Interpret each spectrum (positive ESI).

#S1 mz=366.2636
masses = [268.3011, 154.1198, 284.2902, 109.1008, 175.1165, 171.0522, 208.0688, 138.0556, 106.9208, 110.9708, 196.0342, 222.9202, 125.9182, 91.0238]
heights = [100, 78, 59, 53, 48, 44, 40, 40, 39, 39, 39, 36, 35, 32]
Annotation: Tentative composition C21H36NO4+. This scan alone may not settle the call. Retention time: 4642 s.

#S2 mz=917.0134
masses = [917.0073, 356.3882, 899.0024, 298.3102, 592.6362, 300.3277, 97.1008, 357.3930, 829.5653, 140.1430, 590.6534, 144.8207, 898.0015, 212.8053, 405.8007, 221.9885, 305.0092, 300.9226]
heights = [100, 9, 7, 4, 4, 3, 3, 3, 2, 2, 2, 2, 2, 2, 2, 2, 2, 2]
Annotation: Mass differences fit H2O to 899.0024. Small ions: 140.1430 C9H18N+, 97.1008 C7H13+. No confident formula. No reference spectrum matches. Retention time: 4572 s.

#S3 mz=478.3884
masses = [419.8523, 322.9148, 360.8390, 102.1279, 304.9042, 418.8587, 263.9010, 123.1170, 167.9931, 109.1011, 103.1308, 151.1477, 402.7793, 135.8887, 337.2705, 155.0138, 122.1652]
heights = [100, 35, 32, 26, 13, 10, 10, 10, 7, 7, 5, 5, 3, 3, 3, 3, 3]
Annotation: Small ions: 123.1170 C9H15+, 109.1011 C8H13+, 102.1279 C6H16N+. No confident formula. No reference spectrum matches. Retention time: 4578 s.

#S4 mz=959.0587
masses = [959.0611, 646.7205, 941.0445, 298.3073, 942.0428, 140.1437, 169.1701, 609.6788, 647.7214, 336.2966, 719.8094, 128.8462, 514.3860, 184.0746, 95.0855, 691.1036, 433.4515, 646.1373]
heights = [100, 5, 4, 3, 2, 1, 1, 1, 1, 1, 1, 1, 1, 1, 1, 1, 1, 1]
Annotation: Small ions: 169.1701 C10H21N2+, 140.1437 C9H18N+, 95.0855 C7H11+. No confident formula. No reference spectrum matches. Retention time: 4617 s.

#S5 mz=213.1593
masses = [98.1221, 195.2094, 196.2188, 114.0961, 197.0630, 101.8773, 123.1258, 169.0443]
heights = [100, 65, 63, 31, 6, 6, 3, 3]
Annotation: Tentative composition C11H21N2O2+. This scan alone may not settle the call. Much of the strong signal is not assigned to this ion. Retention time: 4658 s.

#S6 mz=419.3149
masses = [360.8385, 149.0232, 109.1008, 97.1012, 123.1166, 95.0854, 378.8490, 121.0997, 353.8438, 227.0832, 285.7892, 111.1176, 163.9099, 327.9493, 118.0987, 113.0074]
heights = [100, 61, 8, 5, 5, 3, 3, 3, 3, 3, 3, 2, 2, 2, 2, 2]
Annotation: C26H43O4+; most likely C26H42O4 as [M+H]+. No structure assigned. Much of the strong signal is not assigned to this ion. Retention time: 4686 s.

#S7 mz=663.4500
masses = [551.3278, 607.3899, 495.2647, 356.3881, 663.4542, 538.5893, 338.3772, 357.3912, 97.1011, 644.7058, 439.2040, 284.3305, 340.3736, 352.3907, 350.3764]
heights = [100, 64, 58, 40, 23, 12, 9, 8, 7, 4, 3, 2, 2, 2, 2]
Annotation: Tentatively Tris(2,4-di-tert-butylphenyl)phosphate, CC(C)(C)c1ccc(OP(=O)(Oc2ccc(C(C)(C)C)cc2C(C)(C)C)Oc2ccc(C(C)(C)C)cc2C(C)(C)C)c(C(C)(C)C)c1 (C42H63O4P, [M+H]+). Retention time: 4602 s.
Structure candidates for C42H63O4P [M+H]+, most likely first: Tris(2,4-di-tert-butylphenyl)phosphate, CC(C)(C)c1ccc(OP(=O)(Oc2ccc(C(C)(C)C)cc2C(C)(C)C)Oc2ccc(C(C)(C)C)cc2C(C)(C)C)c(C(C)(C)C)c1 (65%) | none of these (35%)
Peaks: 97.1011 = C7H13+ | 495.2647 = C30H40O4P+ (C12H24 lost) | 551.3278 = C34H48O4P+ (C8H16 lost) | 607.3899 = C38H56O4P+ (C4H8 lost) | 663.4542 = C42H64O4P+ precursor

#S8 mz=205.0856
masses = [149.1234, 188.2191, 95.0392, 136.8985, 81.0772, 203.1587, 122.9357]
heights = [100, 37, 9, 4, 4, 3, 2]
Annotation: Composition C12H13O3+; not identified further. This scan alone may not settle the call. Much of the strong signal is not assigned to this ion. Retention time: 4563 s.

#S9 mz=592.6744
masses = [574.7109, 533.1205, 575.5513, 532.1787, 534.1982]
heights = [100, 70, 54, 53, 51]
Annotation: Tentative composition C41H86N+. This scan alone may not settle the call. Retention time: 4635 s.

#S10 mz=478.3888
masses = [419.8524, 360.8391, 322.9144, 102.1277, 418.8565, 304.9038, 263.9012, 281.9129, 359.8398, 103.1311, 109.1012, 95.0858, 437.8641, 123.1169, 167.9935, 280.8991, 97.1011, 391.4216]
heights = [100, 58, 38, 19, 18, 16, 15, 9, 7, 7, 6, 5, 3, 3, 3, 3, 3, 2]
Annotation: Small ions: 109.1012 C8H13+, 102.1277 C6H16N+. No confident formula. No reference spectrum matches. Retention time: 4640 s.

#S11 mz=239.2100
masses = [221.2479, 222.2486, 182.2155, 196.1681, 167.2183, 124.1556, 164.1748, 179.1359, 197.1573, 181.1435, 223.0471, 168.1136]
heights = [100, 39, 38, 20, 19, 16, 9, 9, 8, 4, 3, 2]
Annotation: Composition C14H27N2O+; not identified further. This scan alone may not settle the call. Much of the strong signal is not assigned to this ion. Retention time: 4639 s.

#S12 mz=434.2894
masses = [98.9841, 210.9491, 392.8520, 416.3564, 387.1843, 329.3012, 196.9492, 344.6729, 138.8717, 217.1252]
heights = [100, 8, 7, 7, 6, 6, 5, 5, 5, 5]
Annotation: Tentative composition C25H40NO5+. This scan alone may not settle the call. Retention time: 4648 s.

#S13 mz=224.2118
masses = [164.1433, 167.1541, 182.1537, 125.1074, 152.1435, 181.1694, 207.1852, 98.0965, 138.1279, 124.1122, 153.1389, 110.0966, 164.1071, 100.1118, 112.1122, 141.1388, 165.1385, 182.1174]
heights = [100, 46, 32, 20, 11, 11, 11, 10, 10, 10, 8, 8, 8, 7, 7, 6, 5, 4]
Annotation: C13H26N3+; most likely C13H25N3 as [M+H]+. No structure assigned. Retention time: 4601 s.
Structure candidates for C13H25N3 [M+H]+, most likely first: CC(C)C1N2CC3(C)CN1CC(C)(C2)C3N (11%) | none of these (89%)
Peaks: 98.0965 = C6H12N+ (C7H14N2 lost) | 100.1118 = C6H14N+ (C7H12N2 lost) | 110.0966 = C7H12N+ (C6H14N2 lost) | 112.1122 = C7H14N+ (C6H12N2 lost) | 124.1122 = C8H14N+ (C5H12N2 lost) | 125.1074 = C7H13N2+ (C6H13N lost) | 138.1279 = C9H16N+ (C4H10N2 lost) | 141.1388 = C8H17N2+ (C5H9N lost) | 152.1435 = C10H18N+ (C3H8N2 lost) | 153.1389 = C9H17N2+ (C4H9N lost) | 164.1433 = C11H18N+ (C2H8N2 lost) | 165.1385 = C10H17N2+ (C3H9N lost) | 167.1541 = C10H19N2+ (C3H7N lost) | 181.1694 = C11H21N2+ (C2H5N lost) | 207.1852 = C13H23N2+ (NH3 lost)

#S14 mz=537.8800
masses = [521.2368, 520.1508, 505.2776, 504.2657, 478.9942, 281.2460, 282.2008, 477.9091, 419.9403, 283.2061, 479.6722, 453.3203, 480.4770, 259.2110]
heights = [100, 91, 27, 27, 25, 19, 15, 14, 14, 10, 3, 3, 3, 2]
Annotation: Reads as inorganic or metal-containing ion. This scan alone may not settle the call. Retention time: 4686 s.

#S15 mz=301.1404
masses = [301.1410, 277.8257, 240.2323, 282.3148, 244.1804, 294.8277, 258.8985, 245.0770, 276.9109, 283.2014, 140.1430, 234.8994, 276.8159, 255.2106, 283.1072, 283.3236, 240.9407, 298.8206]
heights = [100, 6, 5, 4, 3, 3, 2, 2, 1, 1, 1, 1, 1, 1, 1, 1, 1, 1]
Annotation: Small ions: 140.1430 C9H18N+. No confident formula. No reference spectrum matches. Retention time: 4603 s.

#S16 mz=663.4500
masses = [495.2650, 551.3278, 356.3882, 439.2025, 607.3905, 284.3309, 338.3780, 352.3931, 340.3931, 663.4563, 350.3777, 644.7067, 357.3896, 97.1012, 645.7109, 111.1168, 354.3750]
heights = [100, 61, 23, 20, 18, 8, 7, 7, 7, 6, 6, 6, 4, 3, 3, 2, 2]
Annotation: Likely Tris(2,4-di-tert-butylphenyl)phosphate, CC(C)(C)c1ccc(OP(=O)(Oc2ccc(C(C)(C)C)cc2C(C)(C)C)Oc2ccc(C(C)(C)C)cc2C(C)(C)C)c(C(C)(C)C)c1 (C42H63O4P, [M+H]+). Likely class: Organic phosphoric acids and derivatives. Retention time: 4664 s.
Structure candidates for C42H63O4P [M+H]+, most likely first: Tris(2,4-di-tert-butylphenyl)phosphate, CC(C)(C)c1ccc(OP(=O)(Oc2ccc(C(C)(C)C)cc2C(C)(C)C)Oc2ccc(C(C)(C)C)cc2C(C)(C)C)c(C(C)(C)C)c1 (77%) | tris(3,5-ditert-butylphenyl) phosphate, CC(C)(C)c1cc(OP(=O)(Oc2cc(C(C)(C)C)cc(C(C)(C)C)c2)Oc2cc(C(C)(C)C)cc(C(C)(C)C)c2)cc(C(C)(C)C)c1 (4%) | none of these (19%)
Peaks: 439.2025 = C26H32O4P+ | 495.2650 = C30H40O4P+ (C12H24 lost) | 551.3278 = C34H48O4P+ (C8H16 lost) | 607.3905 = C38H56O4P+ (C4H8 lost) | 663.4563 = C42H64O4P+ precursor

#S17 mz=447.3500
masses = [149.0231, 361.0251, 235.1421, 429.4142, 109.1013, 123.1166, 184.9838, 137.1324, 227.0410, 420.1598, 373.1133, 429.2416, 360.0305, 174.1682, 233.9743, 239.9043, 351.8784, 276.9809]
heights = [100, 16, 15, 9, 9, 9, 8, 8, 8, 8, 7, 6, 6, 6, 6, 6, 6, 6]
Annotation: Small ions: 137.1324 C10H17+, 123.1166 C9H15+, 109.1013 C8H13+. No confident formula. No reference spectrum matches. Retention time: 4684 s.

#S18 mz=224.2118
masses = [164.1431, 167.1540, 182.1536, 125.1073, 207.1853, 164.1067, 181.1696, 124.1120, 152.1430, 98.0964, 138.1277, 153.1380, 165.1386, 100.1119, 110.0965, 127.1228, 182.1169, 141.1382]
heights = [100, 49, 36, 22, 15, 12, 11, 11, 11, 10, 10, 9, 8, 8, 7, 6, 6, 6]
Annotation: C13H26N3+; most likely C13H25N3 as [M+H]+. No structure assigned. Retention time: 4664 s.
Structure candidates for C13H25N3 [M+H]+, most likely first: CC(C)C1N2CC3(C)CN1CC(C)(C2)C3N (11%) | none of these (89%)
Peaks: 98.0964 = C6H12N+ (C7H14N2 lost) | 100.1119 = C6H14N+ (C7H12N2 lost) | 110.0965 = C7H12N+ (C6H14N2 lost) | 124.1120 = C8H14N+ (C5H12N2 lost) | 125.1073 = C7H13N2+ (C6H13N lost) | 127.1228 = C7H15N2+ (C6H11N lost) | 138.1277 = C9H16N+ (C4H10N2 lost) | 141.1382 = C8H17N2+ (C5H9N lost) | 152.1430 = C10H18N+ (C3H8N2 lost) | 153.1380 = C9H17N2+ (C4H9N lost) | 164.1431 = C11H18N+ (C2H8N2 lost) | 165.1386 = C10H17N2+ (C3H9N lost) | 167.1540 = C10H19N2+ (C3H7N lost) | 181.1696 = C11H21N2+ (C2H5N lost) | 207.1853 = C13H23N2+ (NH3 lost)

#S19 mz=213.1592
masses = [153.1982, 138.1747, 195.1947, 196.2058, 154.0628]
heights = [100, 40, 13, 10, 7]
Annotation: Composition C11H21N2O2+; not identified further. This scan alone may not settle the call. Much of the strong signal is not assigned to this ion. Retention time: 4598 s.

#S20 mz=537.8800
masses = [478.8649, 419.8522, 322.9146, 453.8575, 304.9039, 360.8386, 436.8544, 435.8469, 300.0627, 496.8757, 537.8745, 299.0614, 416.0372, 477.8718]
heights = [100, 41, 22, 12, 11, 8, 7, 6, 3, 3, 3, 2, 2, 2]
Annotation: Reads as inorganic or metal-containing ion. Retention time: 4613 s.

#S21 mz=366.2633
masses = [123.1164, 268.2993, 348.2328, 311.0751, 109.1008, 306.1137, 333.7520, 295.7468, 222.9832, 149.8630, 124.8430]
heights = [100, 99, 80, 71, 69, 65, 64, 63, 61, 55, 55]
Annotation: Tentative composition C21H36NO4+. Retention time: 4577 s.

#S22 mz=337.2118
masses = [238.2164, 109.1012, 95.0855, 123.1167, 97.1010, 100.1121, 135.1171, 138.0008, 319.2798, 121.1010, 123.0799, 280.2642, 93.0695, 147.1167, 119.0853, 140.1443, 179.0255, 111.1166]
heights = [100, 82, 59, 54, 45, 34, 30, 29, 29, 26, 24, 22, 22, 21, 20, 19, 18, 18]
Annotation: Small ions: 147.1167 C11H15+, 140.1443 C9H18N+, 135.1171 C10H15+, 123.1167 C9H15+, 121.1010 C9H13+, 119.0853 C9H11+, 111.1166 C8H15+, 109.1012 C8H13+, 100.1121 C6H14N+, 97.1010 C7H13+, 95.0855 C7H11+, 93.0695 C7H9+. Ranked ion formulas (unconfirmed): C18H29N2O4+ (79% of fragment height). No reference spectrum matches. Retention time: 4653 s.

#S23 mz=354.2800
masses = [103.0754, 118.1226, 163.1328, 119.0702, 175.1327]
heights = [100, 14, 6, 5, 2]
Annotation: Small ions: 163.1328 C8H19O3+, 119.0702 C5H11O3+, 118.1226 C6H16NO+. No confident formula. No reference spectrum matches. Retention time: 4594 s.

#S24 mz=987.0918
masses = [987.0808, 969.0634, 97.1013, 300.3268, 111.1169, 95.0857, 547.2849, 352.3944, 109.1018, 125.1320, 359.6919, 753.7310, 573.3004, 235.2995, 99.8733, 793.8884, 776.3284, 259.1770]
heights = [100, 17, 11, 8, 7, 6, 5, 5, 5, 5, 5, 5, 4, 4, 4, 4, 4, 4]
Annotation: Small ions: 125.1320 C9H17+, 111.1169 C8H15+, 109.1018 C8H13+, 97.1013 C7H13+, 95.0857 C7H11+. No confident formula. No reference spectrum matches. Retention time: 4573 s.

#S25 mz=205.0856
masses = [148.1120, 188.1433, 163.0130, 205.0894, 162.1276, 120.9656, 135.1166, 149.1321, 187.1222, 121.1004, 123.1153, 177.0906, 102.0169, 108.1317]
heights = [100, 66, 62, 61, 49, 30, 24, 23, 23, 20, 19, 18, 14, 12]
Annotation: Tentative composition C12H13O3+. This scan alone may not settle the call. Retention time: 4629 s.

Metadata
Sample origin: Homo sapiens
Mass spectrometer: LTQ Orbitrap Velos
Sample metadata: material: primary human airway epithelial cells; treatment: icMERS-CoV infection; time: 24 h; method: lipidomics LC-MS/MS positive mode, HSS T3 column, LTQ Orbitrap Velos
Title: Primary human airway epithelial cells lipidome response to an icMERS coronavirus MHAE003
